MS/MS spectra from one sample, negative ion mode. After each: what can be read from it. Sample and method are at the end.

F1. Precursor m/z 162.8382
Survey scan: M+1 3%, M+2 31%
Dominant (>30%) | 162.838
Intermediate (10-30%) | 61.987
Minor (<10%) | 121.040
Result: Reads as inorganic or metal-containing ion. A better scan would help confirm this. Confidence 0.78. Observed at 1.1 min. Energy setting: 30.

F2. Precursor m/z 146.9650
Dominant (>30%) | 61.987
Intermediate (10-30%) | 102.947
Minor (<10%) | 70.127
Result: Reads as inorganic or metal-containing ion. A better scan would help confirm this. Confidence 0.73. Observed at 1.1 min. Energy setting: 30.

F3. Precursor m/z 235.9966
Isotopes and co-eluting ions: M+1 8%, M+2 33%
Dominant (>30%) | 72.992 [C2HO3-], 99.008 [C4H3O3-], 117.018 [C4H5O4-]
Intermediate (10-30%) | 173.008 [C6H5O6-]
Minor (<10%) | 59.013, 61.987, 89.023, 100.003 [C3H2NO3-], 115.002 [C4H3O4-], 154.998, 200.020
Result: Ion formula probably C7H7ClNO6-. Confidence 0.66. Observed at 1.2 min. Energy setting: 30.

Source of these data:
Organism: Arabidopsis thaliana
Instrument: Thermo Q Exactive HF hybrid Orbitrap
Run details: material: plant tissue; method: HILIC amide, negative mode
Title: Arabidopsis Nit1 knockout metabolomics
Repository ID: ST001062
